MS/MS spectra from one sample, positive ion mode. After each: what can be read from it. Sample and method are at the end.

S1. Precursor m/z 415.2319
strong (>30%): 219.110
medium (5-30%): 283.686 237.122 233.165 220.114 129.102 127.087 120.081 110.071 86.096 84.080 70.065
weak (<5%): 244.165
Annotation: Peaks explained: 219.110 C10H16N2NaO2+, 86.096 C5H12N+, 70.065 C4H8N+. Tentative composition C20H32N4NaO4+. Estimated probability 0.80. It comes off at 1.8 min.

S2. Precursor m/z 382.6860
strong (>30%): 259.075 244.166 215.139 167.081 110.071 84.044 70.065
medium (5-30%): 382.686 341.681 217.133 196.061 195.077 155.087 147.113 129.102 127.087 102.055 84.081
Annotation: Low-mass fragments fit 110.071 C5H8N3+, 84.044 C4H6NO+, 70.065 C4H8N+. Often a marker: 110.071 (histidine immonium), 84.044 (glutamate or glutamine fragment), 70.065 (proline immonium); isomers are possible. Formula: undetermined. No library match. It comes off at 2.0 min.

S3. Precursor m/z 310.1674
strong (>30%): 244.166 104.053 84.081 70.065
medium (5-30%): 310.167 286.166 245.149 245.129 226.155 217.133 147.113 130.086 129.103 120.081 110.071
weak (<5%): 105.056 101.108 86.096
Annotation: Low-mass fragments fit 130.086 C6H12NO2+, 84.081 C5H10N+, 70.065 C4H8N+. Often a marker: 84.081 (lysine or pipecolate immonium), 70.065 (proline immonium); isomers are possible. Formula: undetermined. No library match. It comes off at 2.0 min.

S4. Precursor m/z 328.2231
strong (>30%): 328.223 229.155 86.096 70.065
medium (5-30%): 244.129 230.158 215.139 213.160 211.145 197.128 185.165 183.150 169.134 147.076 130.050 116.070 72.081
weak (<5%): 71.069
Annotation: Fragment formulas: 229.155 C11H21N2O3+, 86.096 C5H12N+, 70.065 C4H8N+. Ion C16H30N3O4+, likely [M+H]+ of C16H29N3O4; structure open. Likely class: Carboxylic acids and derivatives. Estimated probability 1.00. It comes off at 2.0 min.
Candidates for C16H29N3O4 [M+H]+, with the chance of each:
Diprotin B, CC(C)CC(NC(=O)C1CCCN1C(=O)C(N)C(C)C)C(=O)O (0.18)
CCC(C)C(NC(=O)C1CCCN1C(=O)C(N)C(C)C)C(=O)O (0.13)
other (0.69)

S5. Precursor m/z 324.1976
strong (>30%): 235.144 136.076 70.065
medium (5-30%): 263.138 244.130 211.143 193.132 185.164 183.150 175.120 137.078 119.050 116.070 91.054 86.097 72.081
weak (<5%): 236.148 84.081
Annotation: Low-mass fragments fit 136.076 C8H10NO+, 86.097 C5H12N+, 70.065 C4H8N+. Often a marker: 136.076 (tyrosine immonium), 86.097 (leucine or isoleucine immonium), 70.065 (proline immonium); isomers are possible. Formula: undetermined. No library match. It comes off at 2.2 min.

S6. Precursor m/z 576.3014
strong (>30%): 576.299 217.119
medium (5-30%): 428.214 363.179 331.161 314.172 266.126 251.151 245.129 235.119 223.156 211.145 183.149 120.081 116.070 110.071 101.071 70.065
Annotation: Tentative composition C23H42N7O10+. This spectrum alone may not be enough to confirm it. Estimated probability 0.59. It comes off at 2.2 min.

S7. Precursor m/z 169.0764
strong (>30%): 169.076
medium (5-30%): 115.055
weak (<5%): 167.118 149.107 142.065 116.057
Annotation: Losses from the precursor: HCN to 142.065. Peaks explained: 142.065 C10H8N+, 115.055 C9H7+. Tentatively Norharman, c1ccc2c(c1)[nH]c1cnccc12 (C11H8N2, [M+H]+). Likely class: Indoles and derivatives. Estimated probability 0.55. It comes off at 2.3 min.
Candidates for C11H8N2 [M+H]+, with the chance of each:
Norharman, c1ccc2c(c1)[nH]c1cnccc12 (0.55)
5-Carboline, c1ccc2c(c1)[nH]c1ccncc12 (0.04)
other (0.41)

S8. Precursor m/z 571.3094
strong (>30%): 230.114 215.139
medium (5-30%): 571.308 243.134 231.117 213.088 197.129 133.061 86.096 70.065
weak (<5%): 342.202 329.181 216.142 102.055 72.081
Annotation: [M+H]+ of C25H42N6O9; a weak lead is CCC(C)C(NC(=O)C(N)CCC(=O)O)C(=O)NC(C(=O)N1CCCC1C(=O)NC(CC(N)=O)C(=O)O)C(C)C or something close to it. This scan alone may not settle the call. Estimated probability 0.51. It comes off at 2.4 min.
Candidates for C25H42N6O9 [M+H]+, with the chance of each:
CCC(C)C(NC(=O)C(N)CCC(=O)O)C(=O)NC(C(=O)N1CCCC1C(=O)NC(CC(N)=O)C(=O)O)C(C)C (0.35)
other (0.65)

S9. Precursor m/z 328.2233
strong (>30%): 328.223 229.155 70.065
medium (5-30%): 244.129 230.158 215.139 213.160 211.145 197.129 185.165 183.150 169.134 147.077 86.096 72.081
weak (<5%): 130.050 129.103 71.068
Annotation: Fragments: 229.155 C11H21N2O3+, 215.139 C10H19N2O3+, 197.129 C10H17N2O2+, 70.065 C4H8N+. [M+H]+ of C16H29N3O4; a weak lead is Diprotin B, CC(C)CC(NC(=O)C1CCCN1C(=O)C(N)C(C)C)C(=O)O or something close to it. Likely class: Carboxylic acids and derivatives. Estimated probability 0.52. It comes off at 2.4 min.
Candidates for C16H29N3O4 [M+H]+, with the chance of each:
Diprotin B, CC(C)CC(NC(=O)C1CCCN1C(=O)C(N)C(C)C)C(=O)O (0.30)
CCC(C)C(NC(=O)C1CCCN1C(=O)C(N)C(C)C)C(=O)O (0.11)
other (0.59)

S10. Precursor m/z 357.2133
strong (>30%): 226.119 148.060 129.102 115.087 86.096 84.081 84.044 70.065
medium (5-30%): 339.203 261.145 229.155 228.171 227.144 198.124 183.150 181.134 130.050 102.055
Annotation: Losses from the precursor: H2O to 339.203, C5H7NO3 to 228.171. Assigned ions: 148.060 C5H10NO4+, 129.102 C6H13N2O+. Ion C16H29N4O5+, likely [M+H]+ of C16H28N4O5; structure open. Estimated probability 0.85. It comes off at 2.5 min.

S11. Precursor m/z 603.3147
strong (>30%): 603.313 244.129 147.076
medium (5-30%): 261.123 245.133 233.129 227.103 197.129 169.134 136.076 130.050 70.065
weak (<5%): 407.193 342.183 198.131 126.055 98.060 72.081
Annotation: [M+H]+ of C29H42N6O8; probably CC(C)C(N)C(=O)N1CCCC1C(=O)NC(Cc1ccc(O)cc1)C(=O)N1CCCC1C(=O)NC(CCC(N)=O)C(=O)O or a near isomer. Likely class: Polypeptides. Estimated probability 0.79. It comes off at 2.6 min.
Candidates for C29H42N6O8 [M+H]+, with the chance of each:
CC(C)C(N)C(=O)N1CCCC1C(=O)NC(Cc1ccc(O)cc1)C(=O)N1CCCC1C(=O)NC(CCC(N)=O)C(=O)O (0.79)
other (0.21)

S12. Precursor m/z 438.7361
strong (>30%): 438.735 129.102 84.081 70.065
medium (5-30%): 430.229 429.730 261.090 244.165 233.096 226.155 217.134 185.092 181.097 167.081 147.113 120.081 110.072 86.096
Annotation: Low-mass fragments fit 129.102 C6H13N2O+, 84.081 C5H10N+, 70.065 C4H8N+. Often a marker: 84.081 (lysine or pipecolate immonium), 70.065 (proline immonium); isomers are possible. Formula: undetermined. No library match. It comes off at 2.6 min.

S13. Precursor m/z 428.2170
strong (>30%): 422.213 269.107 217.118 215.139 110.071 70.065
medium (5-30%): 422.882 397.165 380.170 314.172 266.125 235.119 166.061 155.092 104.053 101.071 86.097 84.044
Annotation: Low-mass fragments fit 110.071 C5H8N3+, 84.044 C4H6NO+, 70.065 C4H8N+. Often a marker: 110.071 (histidine immonium), 84.044 (glutamate or glutamine fragment), 70.065 (proline immonium); isomers are possible. Formula: undetermined. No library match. It comes off at 2.7 min.

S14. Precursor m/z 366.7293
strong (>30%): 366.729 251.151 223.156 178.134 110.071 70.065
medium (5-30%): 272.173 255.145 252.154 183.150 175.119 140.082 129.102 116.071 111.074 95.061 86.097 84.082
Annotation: Low-mass fragments fit 110.071 C5H8N3+, 86.097 C5H12N+, 70.065 C4H8N+. Often a marker: 110.071 (histidine immonium), 70.065 (proline immonium); isomers are possible. Formula: undetermined. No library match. It comes off at 2.7 min.

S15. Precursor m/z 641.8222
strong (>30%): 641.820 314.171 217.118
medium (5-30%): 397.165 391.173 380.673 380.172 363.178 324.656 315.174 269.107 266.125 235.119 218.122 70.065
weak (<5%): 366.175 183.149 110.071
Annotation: Low-mass fragments fit 110.071 C5H8N3+, 70.065 C4H8N+. Often a marker: 70.065 (proline immonium); isomers are possible. Formula: undetermined. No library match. It comes off at 2.7 min.

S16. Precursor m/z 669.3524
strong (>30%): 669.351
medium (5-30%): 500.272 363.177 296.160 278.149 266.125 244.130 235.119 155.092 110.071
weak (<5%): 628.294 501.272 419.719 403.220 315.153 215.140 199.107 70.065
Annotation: Low-mass fragments fit 155.092 C6H11N4O+, 110.071 C5H8N3+, 70.065 C4H8N+. Often a marker: 110.071 (histidine immonium), 70.065 (proline immonium); isomers are possible. Formula: undetermined. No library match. It comes off at 2.7 min.

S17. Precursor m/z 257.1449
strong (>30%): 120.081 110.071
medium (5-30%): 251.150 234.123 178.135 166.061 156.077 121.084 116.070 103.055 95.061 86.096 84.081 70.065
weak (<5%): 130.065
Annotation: Low-mass fragments fit 110.071 C5H8N3+, 86.096 C5H12N+, 70.065 C4H8N+. Often a marker: 110.071 (histidine immonium); isomers are possible. Formula: undetermined. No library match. It comes off at 2.7 min.

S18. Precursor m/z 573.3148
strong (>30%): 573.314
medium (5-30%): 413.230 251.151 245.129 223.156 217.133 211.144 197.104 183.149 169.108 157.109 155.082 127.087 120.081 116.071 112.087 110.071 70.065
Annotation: Assigned ions: 197.104 C8H13N4O2+, 169.108 C7H13N4O+, 155.082 C7H11N2O2+, 70.065 C4H8N+. [M+H]+ of C27H40N8O6; a weak lead is NC(N)=NCCCC(N)C(=O)NCC(=O)N1CCCC1C(=O)NC(Cc1ccccc1)C(=O)N1CCCC1C(=O)O or something close to it. Likely class: Polypeptides. Estimated probability 0.51. It comes off at 2.8 min.
Candidates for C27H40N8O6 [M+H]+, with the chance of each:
NC(N)=NCCCC(N)C(=O)NCC(=O)N1CCCC1C(=O)NC(Cc1ccccc1)C(=O)N1CCCC1C(=O)O (0.14)
other (0.86)

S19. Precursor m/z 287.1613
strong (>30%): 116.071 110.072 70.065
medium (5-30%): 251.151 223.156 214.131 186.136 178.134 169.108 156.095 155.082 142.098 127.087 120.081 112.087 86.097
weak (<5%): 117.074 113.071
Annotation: Fragments: 116.071 C5H10NO2+, 70.065 C4H8N+. Ion C13H23N2O5+, likely [M+H]+ of C13H22N2O5; structure open. Estimated probability 0.73. It comes off at 2.8 min.

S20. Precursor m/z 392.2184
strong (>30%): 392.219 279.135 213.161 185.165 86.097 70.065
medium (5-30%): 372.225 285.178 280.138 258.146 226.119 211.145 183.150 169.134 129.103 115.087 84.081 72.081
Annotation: Peaks explained: 279.135 C14H19N2O4+, 185.165 C10H21N2O+, 70.065 C4H8N+. Ion C20H30N3O5+, likely [M+H]+ of C20H29N3O5; structure open. Estimated probability 0.83. It comes off at 2.8 min.
Candidates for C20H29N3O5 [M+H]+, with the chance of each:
Leu-Pro-Tyr, CC(C)CC(N)C(=O)N1CCCC1C(=O)NC(Cc1ccc(O)cc1)C(=O)O (0.20)
Ile-Pro-Tyr, CCC(C)C(N)C(=O)N1CCCC1C(=O)NC(Cc1ccc(O)cc1)C(=O)O (0.17)
CCC(C)C(N)C(=O)N1CCCC1C(=O)NC(Cc1ccccc1O)C(=O)O (in silico) (0.03)
CC(C)CC(N)C(=O)N1CCCC1C(=O)NC(Cc1ccccc1O)C(=O)O (in silico) (0.03)
other (0.57)

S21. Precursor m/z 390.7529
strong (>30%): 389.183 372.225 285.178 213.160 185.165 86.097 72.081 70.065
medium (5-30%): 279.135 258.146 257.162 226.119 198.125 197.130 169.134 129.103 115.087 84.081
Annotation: Low-mass fragments fit 86.097 C5H12N+, 72.081 C4H10N+, 70.065 C4H8N+. Often a marker: 86.097 (leucine or isoleucine immonium), 70.065 (proline immonium); isomers are possible. Formula: undetermined. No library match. It comes off at 2.8 min.

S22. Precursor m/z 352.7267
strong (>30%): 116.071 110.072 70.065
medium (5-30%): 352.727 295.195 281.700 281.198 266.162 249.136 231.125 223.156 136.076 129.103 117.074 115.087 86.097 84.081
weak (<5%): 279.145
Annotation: Low-mass fragments fit 116.071 C5H10NO2+, 84.081 C5H10N+, 70.065 C4H8N+. Often a marker: 84.081 (lysine or pipecolate immonium), 70.065 (proline immonium); isomers are possible. Formula: undetermined. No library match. It comes off at 2.8 min.

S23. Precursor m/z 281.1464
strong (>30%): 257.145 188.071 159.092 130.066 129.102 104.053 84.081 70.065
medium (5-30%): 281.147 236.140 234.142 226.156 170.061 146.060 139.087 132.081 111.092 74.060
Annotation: Low-mass fragments fit 129.102 C6H13N2O+, 84.081 C5H10N+, 70.065 C4H8N+. Often a marker: 84.081 (lysine or pipecolate immonium), 70.065 (proline immonium); isomers are possible. Formula: undetermined. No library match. It comes off at 2.9 min.

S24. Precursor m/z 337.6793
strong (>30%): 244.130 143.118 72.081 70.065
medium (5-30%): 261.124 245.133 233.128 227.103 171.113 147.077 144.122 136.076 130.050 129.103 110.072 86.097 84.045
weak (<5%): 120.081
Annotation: Low-mass fragments fit 130.050 C5H8NO3+, 72.081 C4H10N+, 70.065 C4H8N+. Often a marker: 70.065 (proline immonium); isomers are possible. Formula: undetermined. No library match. It comes off at 2.9 min.

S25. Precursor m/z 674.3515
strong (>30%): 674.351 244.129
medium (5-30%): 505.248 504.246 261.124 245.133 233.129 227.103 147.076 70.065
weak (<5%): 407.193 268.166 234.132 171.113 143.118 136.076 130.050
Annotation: Main product ions: 504.246 C24H34N5O7+, 244.129 C10H18N3O4+, 233.129 C13H17N2O2+, 147.076 C5H11N2O3+. [M+H]+ of C32H47N7O9; a weak lead is CC(N)C(=O)NC(C(=O)N1CCCC1C(=O)NC(Cc1ccc(O)cc1)C(=O)N1CCCC1C(=O)NC(CCC(N)=O)C(=O)O)C(C)C or something close to it. Estimated probability 0.51. It comes off at 2.9 min.
Candidates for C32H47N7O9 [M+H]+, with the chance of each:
CC(N)C(=O)NC(C(=O)N1CCCC1C(=O)NC(Cc1ccc(O)cc1)C(=O)N1CCCC1C(=O)NC(CCC(N)=O)C(=O)O)C(C)C (0.51)
other (0.49)

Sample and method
Sample origin: Burkholderia
Instrument: impact
Preparation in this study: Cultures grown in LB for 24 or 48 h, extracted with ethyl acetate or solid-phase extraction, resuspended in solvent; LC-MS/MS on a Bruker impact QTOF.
Sample metadata: extract: solid-phase extraction; strain: Burkholderia cenocepacia J2315; time: 48 h; medium: LB
Dataset: Burkholderia trimethoprim LB
